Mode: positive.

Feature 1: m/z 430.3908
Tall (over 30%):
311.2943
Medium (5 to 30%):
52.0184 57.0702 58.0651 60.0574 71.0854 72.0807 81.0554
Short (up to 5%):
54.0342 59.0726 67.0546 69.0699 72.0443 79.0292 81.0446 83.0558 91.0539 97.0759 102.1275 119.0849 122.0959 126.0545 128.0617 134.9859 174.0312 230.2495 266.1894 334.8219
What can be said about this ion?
Low-mass fragments fit 72.0807 C4H10N+, 71.0854 C5H11+, 58.0651 C3H8N+, 57.0702 C4H9+, 52.0184 C3H2N+. Ranked ion formulas (unconfirmed): C25H52NO4+ 0.47. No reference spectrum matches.

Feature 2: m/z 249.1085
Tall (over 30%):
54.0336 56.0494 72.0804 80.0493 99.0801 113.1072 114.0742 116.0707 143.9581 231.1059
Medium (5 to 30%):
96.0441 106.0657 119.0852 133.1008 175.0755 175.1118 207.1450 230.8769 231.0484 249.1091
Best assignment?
Low-mass fragments fit 119.0852 C9H11+, 116.0707 C5H10NO2+, 113.1072 C6H13N2+, 80.0493 C5H6N+, 72.0804 C4H10N+, 56.0494 C3H6N+, 54.0336 C3H4N+. Ranked ion formulas (unconfirmed): C9H17N2O6+ 0.77. Top candidate: [M+H]+ of C9H16N2O6. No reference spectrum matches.

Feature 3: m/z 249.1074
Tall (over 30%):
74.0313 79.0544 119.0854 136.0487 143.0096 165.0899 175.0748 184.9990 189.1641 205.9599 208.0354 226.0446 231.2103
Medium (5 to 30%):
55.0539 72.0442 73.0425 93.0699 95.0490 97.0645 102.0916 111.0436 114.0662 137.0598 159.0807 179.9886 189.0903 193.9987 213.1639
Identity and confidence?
Low-mass fragments fit 119.0854 C9H11+, 114.0662 C4H8N3O+, 102.0916 C5H12NO+, 95.0490 C6H7O+, 93.0699 C7H9+, 79.0544 C6H7+, 72.0442 C3H6NO+, 55.0539 C4H7+. Formula: undetermined. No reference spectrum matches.
